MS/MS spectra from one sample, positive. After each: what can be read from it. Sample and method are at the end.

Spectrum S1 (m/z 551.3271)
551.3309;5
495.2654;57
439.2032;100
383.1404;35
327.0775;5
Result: Losses from the precursor: C4H8 to 495.2654. [M+H]+ of C34H47O4P; a weak lead is bis(2,4-ditert-butylphenyl) phenyl phosphate, CC(C)(C)c1ccc(OP(=O)(Oc2ccccc2)Oc2ccc(C(C)(C)C)cc2C(C)(C)C)c(C(C)(C)C)c1 or something close to it. Class: Organic phosphoric acids and derivatives. Confidence 0.52. tR 3301 s.
Chance of each structure for C34H47O4P [M+H]+: bis(2,4-ditert-butylphenyl) phenyl phosphate, CC(C)(C)c1ccc(OP(=O)(Oc2ccccc2)Oc2ccc(C(C)(C)C)cc2C(C)(C)C)c(C(C)(C)C)c1 (0.34) | other (0.66)

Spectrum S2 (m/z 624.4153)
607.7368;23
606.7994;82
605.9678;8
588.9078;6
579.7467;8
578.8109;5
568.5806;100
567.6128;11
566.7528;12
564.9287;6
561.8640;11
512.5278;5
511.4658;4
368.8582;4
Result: Best ion formula, uncertain: C38H59NO4P+. Another ion of the same compound would help confirm this. tR 3302 s.

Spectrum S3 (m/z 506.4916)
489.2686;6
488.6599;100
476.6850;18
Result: Ion formula C33H64NO2+; adduct and structure open. A better scan would help confirm this. Some main peaks are unassigned, so the spectrum may be mixed. tR 3305 s.

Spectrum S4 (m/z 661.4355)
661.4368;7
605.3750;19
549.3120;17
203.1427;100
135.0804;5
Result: Losses from the precursor: C4H8 to 605.3750. Best ion formula, uncertain: C42H62O4P+. Confidence 0.66. tR 3308 s.
Chance of each structure for C42H61O4P [M+H]+: Cc1cc(CCCOp2oc3c(C(C)(C)C)cc(C(C)(C)C)cc3c3cc(C(C)(C)C)cc(C(C)(C)C)c3o2)cc(C(C)(C)C)c1O (0.43) | other (0.57)

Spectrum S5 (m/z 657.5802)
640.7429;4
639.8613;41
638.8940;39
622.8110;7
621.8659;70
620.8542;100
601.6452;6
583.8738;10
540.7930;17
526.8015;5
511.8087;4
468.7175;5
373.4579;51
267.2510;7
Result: Best ion formula, uncertain: C43H77O4+. A better scan would help confirm this. tR 3312 s.

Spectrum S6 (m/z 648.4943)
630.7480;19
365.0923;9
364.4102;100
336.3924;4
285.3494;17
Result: Ion formula C35H71NO7P+; adduct and structure open. A better scan would help confirm this. tR 3313 s.

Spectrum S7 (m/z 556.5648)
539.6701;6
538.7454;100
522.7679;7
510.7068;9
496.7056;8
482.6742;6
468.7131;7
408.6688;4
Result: Best ion formula, uncertain: C35H74NO3+. A better scan would help confirm this. Some main peaks are unassigned, so the spectrum may be mixed. tR 3326 s.

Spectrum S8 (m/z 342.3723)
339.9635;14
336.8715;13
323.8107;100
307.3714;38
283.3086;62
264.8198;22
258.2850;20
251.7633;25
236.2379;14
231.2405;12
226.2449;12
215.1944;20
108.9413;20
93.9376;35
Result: Ion formula C22H48NO+; adduct and structure open. A better scan would help confirm this. Some main peaks are unassigned, so the spectrum may be mixed. tR 3329 s.

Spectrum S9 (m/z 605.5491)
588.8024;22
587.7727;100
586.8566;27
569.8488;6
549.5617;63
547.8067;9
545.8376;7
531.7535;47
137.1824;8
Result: Ion formula C39H73O4+; adduct and structure open. A better scan would help confirm this. tR 3333 s.

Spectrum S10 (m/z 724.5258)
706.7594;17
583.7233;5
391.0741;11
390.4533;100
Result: Best ion formula, uncertain: C41H75NO7P+. Some main peaks are unassigned, so the spectrum may be mixed. tR 3334 s.

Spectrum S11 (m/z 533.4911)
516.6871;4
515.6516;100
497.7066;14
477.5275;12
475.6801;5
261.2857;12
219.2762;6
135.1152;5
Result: Ion formula C35H65O3+; adduct and structure open. A better scan would help confirm this. Some main peaks are unassigned, so the spectrum may be mixed. tR 3342 s.

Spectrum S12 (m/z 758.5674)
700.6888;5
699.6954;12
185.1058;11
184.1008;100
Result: Best ion formula, uncertain: C42H81NO8P+. Confidence 0.74. tR 3344 s.

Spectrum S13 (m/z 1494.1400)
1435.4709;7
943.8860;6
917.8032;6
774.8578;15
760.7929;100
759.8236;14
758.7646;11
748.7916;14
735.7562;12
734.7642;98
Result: Best ion formula, uncertain: C80H164N2NaO16P2+. Another ion of the same compound would help confirm this. Some main peaks are unassigned, so the spectrum may be mixed. tR 3347 s.

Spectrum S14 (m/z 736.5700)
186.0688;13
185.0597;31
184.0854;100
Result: Best ion formula, uncertain: C43H78NO8+. A better scan would help confirm this. Some main peaks are unassigned, so the spectrum may be mixed. tR 3353 s.

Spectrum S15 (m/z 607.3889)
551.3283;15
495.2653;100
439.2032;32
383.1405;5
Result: Losses from the precursor: C4H8 to 551.3283. Ion C38H56O4P+, likely [M+H]+ of C38H55O4P; structure open. Class: Organic phosphoric acids and derivatives. Confidence 0.88. tR 3358 s.
Chance of each structure for C38H55O4P [M+H]+: CC(C)(C)c1ccc(OP(=O)(Oc2ccc(C(C)(C)C)cc2C(C)(C)C)Oc2ccc(C(C)(C)C)cc2C(C)(C)C)cc1 (in silico) (0.16) | (2-tert-butylphenyl) bis(2,4-ditert-butylphenyl) phosphate, CC(C)(C)c1ccc(OP(=O)(Oc2ccccc2C(C)(C)C)Oc2ccc(C(C)(C)C)cc2C(C)(C)C)c(C(C)(C)C)c1 (0.04) | other (0.80)

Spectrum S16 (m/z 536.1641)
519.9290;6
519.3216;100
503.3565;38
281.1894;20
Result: Likely siloxane background ion. A better scan would help confirm this. Confidence 0.93. tR 3364 s.

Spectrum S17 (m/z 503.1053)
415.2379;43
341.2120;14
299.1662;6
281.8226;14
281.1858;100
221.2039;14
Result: Likely siloxane background ion. A better scan would help confirm this. Confidence 0.93. tR 3368 s.

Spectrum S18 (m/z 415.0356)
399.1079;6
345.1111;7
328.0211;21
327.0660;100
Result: Likely inorganic or metal-containing ion. A better scan would help confirm this. Confidence 0.78. tR 3370 s.

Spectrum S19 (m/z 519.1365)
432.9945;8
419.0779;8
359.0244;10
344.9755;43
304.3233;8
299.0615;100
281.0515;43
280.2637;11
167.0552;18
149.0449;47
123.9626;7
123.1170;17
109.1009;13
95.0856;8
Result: Low-mass fragments fit 123.1170 C9H15+, 109.1009 C8H13+, 95.0856 C7H11+. tR 3373 s.

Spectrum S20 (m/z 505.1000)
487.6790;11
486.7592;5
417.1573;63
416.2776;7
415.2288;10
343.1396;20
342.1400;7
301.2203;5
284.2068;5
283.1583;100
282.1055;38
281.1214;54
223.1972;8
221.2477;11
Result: Likely siloxane background ion. A better scan would help confirm this. Confidence 0.93. tR 3373 s.

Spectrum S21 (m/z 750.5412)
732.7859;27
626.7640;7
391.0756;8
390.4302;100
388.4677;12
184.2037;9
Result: Ion formula C43H77NO7P+; adduct and structure open. A better scan would help confirm this. Some main peaks are unassigned, so the spectrum may be mixed. tR 3384 s.

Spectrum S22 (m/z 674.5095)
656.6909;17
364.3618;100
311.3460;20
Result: Best ion formula, uncertain: C37H73NO7P+. A better scan would help confirm this. Some main peaks are unassigned, so the spectrum may be mixed. tR 3391 s.

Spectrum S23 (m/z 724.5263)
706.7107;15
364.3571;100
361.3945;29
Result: Likely the lipid PE 36:3 (C41H76NO8P, [M+H-H2O]+). Confidence 0.71. tR 3393 s.

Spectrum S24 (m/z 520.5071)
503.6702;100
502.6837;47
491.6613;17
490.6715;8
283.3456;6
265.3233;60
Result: Ion formula C34H66NO2+; adduct and structure open. A better scan would help confirm this. Some main peaks are unassigned, so the spectrum may be mixed. tR 3393 s.

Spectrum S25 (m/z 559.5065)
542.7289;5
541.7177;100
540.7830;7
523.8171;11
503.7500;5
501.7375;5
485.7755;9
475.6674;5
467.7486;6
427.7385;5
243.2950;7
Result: Best ion formula, uncertain: C37H67O3+. Another ion of the same compound would help confirm this. Some main peaks are unassigned, so the spectrum may be mixed. tR 3395 s.

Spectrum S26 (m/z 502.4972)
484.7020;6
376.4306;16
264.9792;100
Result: Ion formula C34H64NO+; adduct and structure open. Another ion of the same compound would help confirm this. tR 3396 s.

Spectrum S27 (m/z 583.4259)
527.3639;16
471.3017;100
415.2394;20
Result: Losses from the precursor: C4H8 to 527.3639. Ion C37H60O3P+, likely [M+H]+ of C37H59O3P; structure open. Class: Benzene and substituted derivatives. Confidence 0.83. tR 3400 s.
Chance of each structure for C37H59O3P [M+H]+: CCCCC(CC)COP1Oc2c(cc(C(C)(C)C)cc2C(C)(C)C)Cc2cc(C(C)(C)C)cc(C(C)(C)C)c2O1 (0.10) | CCCCCCCCOP1Oc2c(cc(C(C)(C)C)cc2C(C)(C)C)Cc2cc(C(C)(C)C)cc(C(C)(C)C)c2O1 (0.10) | CCCCCCCCOc1c(C(C)(C)C)cc(C(C)(C)C)c2c1Cc1cc(C(C)(C)C)cc(C(C)(C)C)c1OPO2 (0.03) | other (0.77)

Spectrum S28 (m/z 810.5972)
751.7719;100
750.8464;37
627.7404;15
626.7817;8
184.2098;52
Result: Best ion formula, uncertain: C46H85NO8P+. Some main peaks are unassigned, so the spectrum may be mixed. tR 3402 s.

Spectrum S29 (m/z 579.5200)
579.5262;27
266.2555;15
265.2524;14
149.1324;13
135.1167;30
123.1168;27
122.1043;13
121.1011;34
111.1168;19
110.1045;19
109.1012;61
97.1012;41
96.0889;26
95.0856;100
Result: Low-mass fragments fit 109.1012 C8H13+, 97.1012 C7H13+, 95.0856 C7H11+. tR 3412 s.

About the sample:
Source: Homo sapiens
Instrument: LTQ Orbitrap Velos
Preparation in this study: MPLEx chloroform/methanol extraction of cell monolayers; lipid (organic) phase analysed by LC-MS/MS on an LTQ Orbitrap Velos, positive mode, HSS T3 column.
This injection: treatment: icMERS-CoV infection; method: lipidomics LC-MS/MS positive mode, HSS T3 column, LTQ Orbitrap Velos; time: 36 h; material: primary human airway epithelial cells
Title: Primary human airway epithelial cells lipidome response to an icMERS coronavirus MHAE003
